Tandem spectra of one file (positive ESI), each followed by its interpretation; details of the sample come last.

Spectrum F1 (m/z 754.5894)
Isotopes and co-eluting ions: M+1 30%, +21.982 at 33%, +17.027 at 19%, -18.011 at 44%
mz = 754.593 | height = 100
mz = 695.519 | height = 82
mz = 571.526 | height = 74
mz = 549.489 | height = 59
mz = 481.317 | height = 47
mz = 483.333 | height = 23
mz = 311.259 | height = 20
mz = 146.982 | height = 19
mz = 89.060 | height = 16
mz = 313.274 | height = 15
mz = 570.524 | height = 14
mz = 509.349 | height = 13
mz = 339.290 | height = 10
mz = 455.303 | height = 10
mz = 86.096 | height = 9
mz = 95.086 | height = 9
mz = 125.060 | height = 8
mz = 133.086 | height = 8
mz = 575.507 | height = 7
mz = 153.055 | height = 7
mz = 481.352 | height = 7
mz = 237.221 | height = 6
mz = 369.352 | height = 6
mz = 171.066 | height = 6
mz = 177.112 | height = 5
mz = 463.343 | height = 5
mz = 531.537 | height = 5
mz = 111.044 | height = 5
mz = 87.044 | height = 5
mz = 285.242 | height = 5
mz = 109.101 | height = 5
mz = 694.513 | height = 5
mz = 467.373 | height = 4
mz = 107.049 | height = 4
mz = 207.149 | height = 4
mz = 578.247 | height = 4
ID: Composition C41H83N2NaO6P+; not identified further. Class: Sphingolipids. The selected precursor is its M+1 isotope peak. Estimated probability 0.95. Observed at 449 s. Energy setting: 35.

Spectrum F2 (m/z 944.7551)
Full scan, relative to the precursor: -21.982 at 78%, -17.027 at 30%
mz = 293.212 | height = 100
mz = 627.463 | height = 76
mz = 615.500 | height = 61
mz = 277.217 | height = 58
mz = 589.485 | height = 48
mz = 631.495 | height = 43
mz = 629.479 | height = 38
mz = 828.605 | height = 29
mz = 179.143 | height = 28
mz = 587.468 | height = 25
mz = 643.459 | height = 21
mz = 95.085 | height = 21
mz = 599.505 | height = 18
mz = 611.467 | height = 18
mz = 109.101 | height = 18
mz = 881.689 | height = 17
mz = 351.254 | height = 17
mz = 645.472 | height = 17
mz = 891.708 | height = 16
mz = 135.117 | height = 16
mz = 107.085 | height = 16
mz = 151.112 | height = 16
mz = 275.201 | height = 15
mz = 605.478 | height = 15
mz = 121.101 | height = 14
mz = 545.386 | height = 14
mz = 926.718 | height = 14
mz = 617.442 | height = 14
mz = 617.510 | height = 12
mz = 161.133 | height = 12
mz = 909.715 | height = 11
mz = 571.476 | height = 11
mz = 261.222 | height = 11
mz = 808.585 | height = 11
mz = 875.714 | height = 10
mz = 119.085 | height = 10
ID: Likely formula C57H98O9 ([M+NH4]+, ion C57H102NO9+). Estimated probability 0.88. Observed at 451 s. Energy setting: 35.
Peaks:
926.718: C57H98O9+•
909.715: C57H97O8+ loss of H2O + NH3
891.708: C57H95O7+ loss of 2 H2O + NH3
881.689: C55H93O8+ loss of C2H9NO
645.472: C39H65O7+
643.459: C39H63O7+
631.495: C39H67O6+
629.479: C39H65O6+
627.463: C39H63O6+
617.442: C37H61O7+
615.500: C39H67O5+
611.467: C39H63O5+
605.478: C37H65O6+
599.505: C39H67O4+
589.485: C37H65O5+
587.468: C37H63O5+
545.386: C33H53O6+
351.254: C21H35O4+
293.212: C18H29O3+
277.217: C18H29O2+
275.201: C18H27O2+
261.222: C18H29O+
179.143: C12H19O+
161.133: C12H17+
151.112: C10H15O+
135.117: C10H15+
121.101: C9H13+
119.085: C9H11+
109.101: C8H13+
107.085: C8H11+
95.085: C7H11+

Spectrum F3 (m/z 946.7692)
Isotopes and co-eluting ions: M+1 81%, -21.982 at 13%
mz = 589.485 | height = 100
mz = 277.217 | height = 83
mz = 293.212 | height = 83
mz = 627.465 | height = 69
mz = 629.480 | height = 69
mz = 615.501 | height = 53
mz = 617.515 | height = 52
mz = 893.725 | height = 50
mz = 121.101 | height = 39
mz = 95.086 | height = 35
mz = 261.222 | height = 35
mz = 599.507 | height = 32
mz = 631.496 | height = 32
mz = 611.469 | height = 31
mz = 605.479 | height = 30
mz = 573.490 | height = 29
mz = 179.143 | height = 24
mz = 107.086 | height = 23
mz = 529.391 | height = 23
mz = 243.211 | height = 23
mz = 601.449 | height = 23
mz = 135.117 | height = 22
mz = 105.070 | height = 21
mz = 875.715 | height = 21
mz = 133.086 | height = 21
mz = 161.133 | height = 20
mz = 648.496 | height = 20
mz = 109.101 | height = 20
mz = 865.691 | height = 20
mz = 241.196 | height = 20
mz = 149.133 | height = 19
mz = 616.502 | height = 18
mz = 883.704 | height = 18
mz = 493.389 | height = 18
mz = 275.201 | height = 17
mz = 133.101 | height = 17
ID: Tentative composition C57H104NO9+. Observed at 452 s. Energy setting: 35.
Peaks:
893.725: C57H97O7+ loss of 2 H2O + NH3
883.704: C55H95O8+ loss of C2H9NO
875.715: C57H95O6+ loss of H9NO3
865.691: C55H93O7+ loss of C2H11NO2
648.496: C39H68O7+•
631.496: C39H67O6+
629.480: C39H65O6+
617.515: C39H69O5+
615.501: C39H67O5+
605.479: C37H65O6+
601.449: C37H61O6+
589.485: C37H65O5+
573.490: C37H65O4+
529.391: C33H53O5+
493.389: C30H53O5+
293.212: C18H29O3+
277.217: C18H29O2+
275.201: C18H27O2+
261.222: C18H29O+
243.211: C18H27+
241.196: C18H25+
179.143: C12H19O+
161.133: C12H17+
149.133: C11H17+
135.117: C10H15+
121.101: C9H13+
109.101: C8H13+
107.086: C8H11+
105.070: C8H9+
95.086: C7H11+

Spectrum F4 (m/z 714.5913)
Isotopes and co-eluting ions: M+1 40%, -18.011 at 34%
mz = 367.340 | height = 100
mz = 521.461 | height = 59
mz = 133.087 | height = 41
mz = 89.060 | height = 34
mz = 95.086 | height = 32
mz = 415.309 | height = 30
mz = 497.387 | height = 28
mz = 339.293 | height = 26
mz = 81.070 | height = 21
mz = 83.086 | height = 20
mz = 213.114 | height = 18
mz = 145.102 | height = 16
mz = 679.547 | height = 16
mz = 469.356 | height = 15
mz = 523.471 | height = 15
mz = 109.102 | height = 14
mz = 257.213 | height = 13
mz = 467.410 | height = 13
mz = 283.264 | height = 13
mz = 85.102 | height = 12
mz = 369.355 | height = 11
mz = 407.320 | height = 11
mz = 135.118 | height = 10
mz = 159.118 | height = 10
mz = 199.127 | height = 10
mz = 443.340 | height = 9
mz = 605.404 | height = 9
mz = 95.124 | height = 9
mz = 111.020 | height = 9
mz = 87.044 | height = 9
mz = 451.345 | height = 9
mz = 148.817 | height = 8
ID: Tentative composition C41H80NO8+. Observed at 453 s. Energy setting: 35.

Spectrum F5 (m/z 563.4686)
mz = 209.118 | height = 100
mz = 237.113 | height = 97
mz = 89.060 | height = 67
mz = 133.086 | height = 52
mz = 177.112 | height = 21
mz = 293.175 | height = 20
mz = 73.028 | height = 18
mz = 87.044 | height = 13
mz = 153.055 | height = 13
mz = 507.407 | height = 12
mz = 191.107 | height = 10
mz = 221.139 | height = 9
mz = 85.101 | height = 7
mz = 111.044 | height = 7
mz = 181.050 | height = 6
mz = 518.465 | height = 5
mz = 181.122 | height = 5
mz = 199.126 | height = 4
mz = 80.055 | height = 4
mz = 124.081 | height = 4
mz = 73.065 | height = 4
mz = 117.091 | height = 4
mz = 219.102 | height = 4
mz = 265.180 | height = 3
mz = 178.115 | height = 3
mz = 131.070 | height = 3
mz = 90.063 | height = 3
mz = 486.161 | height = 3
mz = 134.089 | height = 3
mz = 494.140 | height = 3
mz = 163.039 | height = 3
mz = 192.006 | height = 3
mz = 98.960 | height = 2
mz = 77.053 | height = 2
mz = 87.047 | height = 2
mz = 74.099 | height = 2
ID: Likely formula C35H62O5 ([M+H]+, ion C35H63O5+). This scan alone may not settle the call. Estimated probability 0.90. The spectrum may be mixed. Observed at 453 s. Energy setting: 35.
Peaks:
507.407: C31H55O5+ loss of C4H8
293.175: C17H25O4+
237.113: C13H17O4+
209.118: C12H17O3+
191.107: C12H15O2+
181.122: C11H17O2+
181.050: C9H9O4+
153.055: C8H9O3+
117.091: C6H13O2+
111.044: C6H7O2+
87.044: C4H7O2+
85.101: C6H13+
73.065: C4H9O+
73.028: C3H5O2+

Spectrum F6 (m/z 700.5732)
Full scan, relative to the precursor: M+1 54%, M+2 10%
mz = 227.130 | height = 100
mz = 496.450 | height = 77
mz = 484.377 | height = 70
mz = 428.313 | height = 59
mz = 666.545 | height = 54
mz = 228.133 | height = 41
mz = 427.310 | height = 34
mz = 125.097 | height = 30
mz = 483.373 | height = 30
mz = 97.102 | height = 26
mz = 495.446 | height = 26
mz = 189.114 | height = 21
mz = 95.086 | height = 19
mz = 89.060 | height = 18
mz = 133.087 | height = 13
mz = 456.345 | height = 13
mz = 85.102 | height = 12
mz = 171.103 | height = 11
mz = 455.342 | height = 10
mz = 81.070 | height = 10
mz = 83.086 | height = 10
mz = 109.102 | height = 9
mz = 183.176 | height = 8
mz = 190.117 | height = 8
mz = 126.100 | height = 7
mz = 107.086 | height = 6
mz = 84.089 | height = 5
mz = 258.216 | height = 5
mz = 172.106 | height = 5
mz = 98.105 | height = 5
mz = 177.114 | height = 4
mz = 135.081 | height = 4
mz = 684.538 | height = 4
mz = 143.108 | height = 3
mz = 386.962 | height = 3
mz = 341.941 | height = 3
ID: Tentative composition C40H78NO8+. Estimated probability 0.76. Observed at 454 s. Energy setting: 35.
Peaks:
666.545: C40H74O7+•
227.130: C15H17NO+•
135.081: C9H11O+
125.097: C8H13O+
109.102: C8H13+
107.086: C8H11+
97.102: C7H13+
95.086: C7H11+
85.102: C6H13+
83.086: C6H11+
81.070: C6H9+

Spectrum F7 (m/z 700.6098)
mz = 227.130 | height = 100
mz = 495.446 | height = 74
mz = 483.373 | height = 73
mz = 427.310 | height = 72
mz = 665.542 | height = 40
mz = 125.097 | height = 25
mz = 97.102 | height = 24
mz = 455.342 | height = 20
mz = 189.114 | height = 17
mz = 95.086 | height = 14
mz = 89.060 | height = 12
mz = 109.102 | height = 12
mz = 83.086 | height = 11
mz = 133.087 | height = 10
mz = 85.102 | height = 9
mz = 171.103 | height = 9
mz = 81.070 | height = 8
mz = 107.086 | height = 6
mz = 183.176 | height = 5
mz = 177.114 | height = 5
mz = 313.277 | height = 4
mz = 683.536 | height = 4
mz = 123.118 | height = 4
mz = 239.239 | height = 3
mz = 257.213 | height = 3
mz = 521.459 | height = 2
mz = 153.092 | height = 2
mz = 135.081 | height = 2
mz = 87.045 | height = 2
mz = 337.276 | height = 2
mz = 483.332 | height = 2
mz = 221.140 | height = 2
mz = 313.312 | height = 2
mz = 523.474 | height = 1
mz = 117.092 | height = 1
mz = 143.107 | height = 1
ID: Tentative composition C41H82NO7+. The spectrum may be mixed. Observed at 454 s. Energy setting: 35.

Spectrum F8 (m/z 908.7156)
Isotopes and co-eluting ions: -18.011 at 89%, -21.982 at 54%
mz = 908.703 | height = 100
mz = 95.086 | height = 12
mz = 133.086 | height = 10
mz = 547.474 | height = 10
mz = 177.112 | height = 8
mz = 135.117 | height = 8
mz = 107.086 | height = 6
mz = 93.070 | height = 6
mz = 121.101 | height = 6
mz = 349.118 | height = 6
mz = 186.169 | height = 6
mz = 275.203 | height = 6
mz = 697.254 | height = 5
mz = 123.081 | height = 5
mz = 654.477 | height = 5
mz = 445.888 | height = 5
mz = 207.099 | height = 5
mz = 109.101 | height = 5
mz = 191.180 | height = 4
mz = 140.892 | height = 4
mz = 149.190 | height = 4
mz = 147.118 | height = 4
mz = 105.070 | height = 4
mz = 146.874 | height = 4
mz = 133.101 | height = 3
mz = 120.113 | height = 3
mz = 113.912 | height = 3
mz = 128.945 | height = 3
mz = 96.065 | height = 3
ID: By mass alone: 147.118 C11H15+, 135.117 C10H15+, 123.081 C8H11O+, 121.101 C9H13+, 120.113 C4H14N3O+, 109.101 C8H13+, 107.086 C8H11+, 105.070 C8H9+, 95.086 C7H11+, 93.070 C7H9+. Observed at 454 s. Energy setting: 35.

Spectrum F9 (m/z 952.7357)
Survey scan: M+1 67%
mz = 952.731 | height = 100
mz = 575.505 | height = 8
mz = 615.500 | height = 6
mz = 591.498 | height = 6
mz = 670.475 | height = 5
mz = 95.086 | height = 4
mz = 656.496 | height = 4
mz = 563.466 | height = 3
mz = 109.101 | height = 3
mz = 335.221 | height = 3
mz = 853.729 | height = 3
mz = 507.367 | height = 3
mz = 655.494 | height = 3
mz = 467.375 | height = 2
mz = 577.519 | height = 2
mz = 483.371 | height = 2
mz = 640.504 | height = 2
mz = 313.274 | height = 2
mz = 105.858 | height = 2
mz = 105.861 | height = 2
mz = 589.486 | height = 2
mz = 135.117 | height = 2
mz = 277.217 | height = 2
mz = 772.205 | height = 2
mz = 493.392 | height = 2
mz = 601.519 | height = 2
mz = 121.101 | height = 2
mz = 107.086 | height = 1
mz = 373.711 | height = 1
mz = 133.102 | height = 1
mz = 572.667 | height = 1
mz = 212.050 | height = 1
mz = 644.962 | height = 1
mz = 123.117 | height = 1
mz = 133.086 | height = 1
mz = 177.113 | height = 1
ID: By mass alone: 135.117 C10H15+, 123.117 C9H15+, 121.101 C9H13+, 109.101 C8H13+, 107.086 C8H11+, 95.086 C7H11+. Observed at 454 s. Energy setting: 35.

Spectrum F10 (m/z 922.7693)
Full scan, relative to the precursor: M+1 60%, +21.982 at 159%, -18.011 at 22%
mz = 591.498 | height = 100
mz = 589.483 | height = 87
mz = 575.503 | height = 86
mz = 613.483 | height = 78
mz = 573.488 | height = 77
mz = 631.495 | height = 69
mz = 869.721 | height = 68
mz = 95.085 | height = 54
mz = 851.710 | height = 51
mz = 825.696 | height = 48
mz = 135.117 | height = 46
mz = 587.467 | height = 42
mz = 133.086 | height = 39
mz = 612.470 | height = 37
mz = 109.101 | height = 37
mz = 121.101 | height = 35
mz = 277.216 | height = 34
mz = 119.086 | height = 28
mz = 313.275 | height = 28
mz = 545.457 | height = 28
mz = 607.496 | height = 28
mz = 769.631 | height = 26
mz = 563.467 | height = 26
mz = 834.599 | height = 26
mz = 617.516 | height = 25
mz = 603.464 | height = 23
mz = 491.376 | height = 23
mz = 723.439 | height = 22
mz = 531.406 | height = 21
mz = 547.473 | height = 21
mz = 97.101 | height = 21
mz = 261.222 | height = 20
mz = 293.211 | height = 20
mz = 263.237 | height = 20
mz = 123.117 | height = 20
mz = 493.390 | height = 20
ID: Tentative composition C55H104NO9+. Estimated probability 0.66. Observed at 454 s. Energy setting: 35.
Peaks:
869.721: C55H97O7+ loss of 2 H2O + NH3
851.710: C55H95O6+ loss of H9NO3
825.696: C53H93O6+ loss of C2H11NO3
617.516: C39H69O5+
607.496: C37H67O6+
591.498: C37H67O5+
589.483: C37H65O5+
575.503: C37H67O4+
573.488: C37H65O4+
563.467: C35H63O5+
547.473: C35H63O4+
545.457: C35H61O4+
493.390: C30H53O5+
491.376: C33H49NO2+•
313.275: C19H37O3+
293.211: C18H29O3+
277.216: C18H29O2+
263.237: C18H31O+
261.222: C18H29O+
135.117: C10H15+
123.117: C9H15+
121.101: C9H13+
119.086: C9H11+
109.101: C8H13+
97.101: C7H13+
95.085: C7H11+

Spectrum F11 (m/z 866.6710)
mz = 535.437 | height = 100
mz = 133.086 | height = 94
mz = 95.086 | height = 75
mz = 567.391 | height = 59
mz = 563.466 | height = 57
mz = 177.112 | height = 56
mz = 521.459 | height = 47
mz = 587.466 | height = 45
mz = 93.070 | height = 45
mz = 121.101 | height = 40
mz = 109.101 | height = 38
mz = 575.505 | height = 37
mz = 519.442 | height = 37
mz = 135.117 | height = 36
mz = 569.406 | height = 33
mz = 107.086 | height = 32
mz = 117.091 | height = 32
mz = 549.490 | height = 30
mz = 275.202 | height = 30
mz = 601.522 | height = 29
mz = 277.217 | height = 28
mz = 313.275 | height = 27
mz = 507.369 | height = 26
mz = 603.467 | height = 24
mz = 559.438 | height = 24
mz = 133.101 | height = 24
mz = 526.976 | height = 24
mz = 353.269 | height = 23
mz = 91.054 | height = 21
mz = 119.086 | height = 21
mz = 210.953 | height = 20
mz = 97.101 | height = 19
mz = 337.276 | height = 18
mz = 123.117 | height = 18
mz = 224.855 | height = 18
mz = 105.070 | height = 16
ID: By mass alone: 135.117 C10H15+, 123.117 C9H15+, 121.101 C9H13+, 119.086 C9H11+, 117.091 C6H13O2+, 109.101 C8H13+, 107.086 C8H11+, 105.070 C8H9+, 97.101 C7H13+, 95.086 C7H11+, 93.070 C7H9+, 91.054 C7H7+. Possible markers: 91.054 (benzyl or tropylium). The spectrum may be mixed. Observed at 455 s. Energy setting: 35.

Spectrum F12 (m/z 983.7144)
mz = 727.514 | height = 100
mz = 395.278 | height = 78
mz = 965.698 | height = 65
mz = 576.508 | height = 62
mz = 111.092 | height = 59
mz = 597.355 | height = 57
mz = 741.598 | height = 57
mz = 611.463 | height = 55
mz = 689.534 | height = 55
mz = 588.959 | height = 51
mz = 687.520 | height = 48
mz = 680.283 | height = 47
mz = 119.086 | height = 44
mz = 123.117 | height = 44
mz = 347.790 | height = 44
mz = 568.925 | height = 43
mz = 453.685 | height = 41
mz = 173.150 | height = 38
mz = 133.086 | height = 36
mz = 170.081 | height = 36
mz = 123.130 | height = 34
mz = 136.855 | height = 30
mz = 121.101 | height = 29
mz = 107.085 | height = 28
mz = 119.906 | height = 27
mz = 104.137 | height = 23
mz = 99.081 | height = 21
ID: Tentative composition C54H99N2O13+. Estimated probability 0.54. The spectrum may be mixed. Observed at 455 s. Energy setting: 35.
Peaks:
741.598: C42H81N2O8+
687.520: C42H71O7+
611.463: C34H63N2O7+
395.278: C23H39O5+
170.081: C8H12NO3+
123.117: C9H15+
121.101: C9H13+
119.086: C9H11+
111.092: C6H11N2+
107.085: C8H11+
99.081: C6H11O+

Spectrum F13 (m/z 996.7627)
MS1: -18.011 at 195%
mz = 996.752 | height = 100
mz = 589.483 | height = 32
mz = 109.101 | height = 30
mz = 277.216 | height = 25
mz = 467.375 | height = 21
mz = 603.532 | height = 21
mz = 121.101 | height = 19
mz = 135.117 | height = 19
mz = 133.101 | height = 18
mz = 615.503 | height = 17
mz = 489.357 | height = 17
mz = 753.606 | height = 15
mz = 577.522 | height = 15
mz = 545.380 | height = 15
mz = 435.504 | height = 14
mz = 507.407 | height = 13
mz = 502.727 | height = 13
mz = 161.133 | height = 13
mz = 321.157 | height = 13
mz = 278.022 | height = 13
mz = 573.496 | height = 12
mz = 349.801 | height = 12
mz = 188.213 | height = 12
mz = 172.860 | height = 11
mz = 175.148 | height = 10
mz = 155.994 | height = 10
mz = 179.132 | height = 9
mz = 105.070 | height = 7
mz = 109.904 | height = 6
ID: By mass alone: 161.133 C12H17+, 135.117 C10H15+, 121.101 C9H13+, 109.101 C8H13+, 105.070 C8H9+. Observed at 455 s. Energy setting: 35.

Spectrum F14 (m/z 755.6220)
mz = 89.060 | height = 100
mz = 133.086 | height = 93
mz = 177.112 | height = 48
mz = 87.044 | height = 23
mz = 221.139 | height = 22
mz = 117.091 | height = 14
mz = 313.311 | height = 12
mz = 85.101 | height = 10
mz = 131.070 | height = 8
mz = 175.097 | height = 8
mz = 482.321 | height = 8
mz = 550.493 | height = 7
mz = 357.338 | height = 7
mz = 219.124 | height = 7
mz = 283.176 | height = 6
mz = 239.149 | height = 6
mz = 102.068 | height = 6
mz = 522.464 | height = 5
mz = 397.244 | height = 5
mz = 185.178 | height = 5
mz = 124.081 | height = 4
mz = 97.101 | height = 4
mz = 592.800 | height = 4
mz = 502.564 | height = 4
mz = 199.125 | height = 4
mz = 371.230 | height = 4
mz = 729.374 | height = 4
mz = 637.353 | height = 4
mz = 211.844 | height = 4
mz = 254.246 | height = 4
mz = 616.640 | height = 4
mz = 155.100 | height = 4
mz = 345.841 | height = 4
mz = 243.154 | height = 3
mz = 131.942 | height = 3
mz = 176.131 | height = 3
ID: By mass alone: 131.070 C6H11O3+, 117.091 C6H13O2+, 89.060 C4H9O2+, 87.044 C4H7O2+, 85.101 C6H13+. Possible markers: 89.060 (polyethylene glycol unit). The spectrum may be mixed. Observed at 455 s. Energy setting: 35.

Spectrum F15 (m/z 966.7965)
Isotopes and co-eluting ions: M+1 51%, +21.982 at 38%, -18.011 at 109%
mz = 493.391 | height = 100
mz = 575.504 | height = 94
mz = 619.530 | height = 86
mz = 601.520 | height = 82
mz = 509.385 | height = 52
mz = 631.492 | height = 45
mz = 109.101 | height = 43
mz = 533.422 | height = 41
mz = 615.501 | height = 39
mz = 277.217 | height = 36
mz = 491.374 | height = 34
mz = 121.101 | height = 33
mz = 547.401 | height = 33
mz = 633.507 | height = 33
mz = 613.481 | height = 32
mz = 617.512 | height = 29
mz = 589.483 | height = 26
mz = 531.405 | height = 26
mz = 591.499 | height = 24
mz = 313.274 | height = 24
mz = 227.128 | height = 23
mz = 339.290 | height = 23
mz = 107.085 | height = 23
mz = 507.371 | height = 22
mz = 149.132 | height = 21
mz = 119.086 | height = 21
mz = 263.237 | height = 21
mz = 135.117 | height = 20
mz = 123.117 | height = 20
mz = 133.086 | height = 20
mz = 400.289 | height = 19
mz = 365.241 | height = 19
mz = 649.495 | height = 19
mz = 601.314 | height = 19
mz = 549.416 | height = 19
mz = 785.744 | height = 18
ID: By mass alone: 149.132 C11H17+, 135.117 C10H15+, 123.117 C9H15+, 121.101 C9H13+, 119.086 C9H11+, 109.101 C8H13+, 107.085 C8H11+. Observed at 458 s. Energy setting: 35.

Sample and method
Source: Homo sapiens
Acquired on: Obitrap ID-X Tribrid
Time: 2-10 days (fresh, pre-placement)
Clinical group: deceased body donor
Material: tibial bone
Decomposition stage: Fresh
Method: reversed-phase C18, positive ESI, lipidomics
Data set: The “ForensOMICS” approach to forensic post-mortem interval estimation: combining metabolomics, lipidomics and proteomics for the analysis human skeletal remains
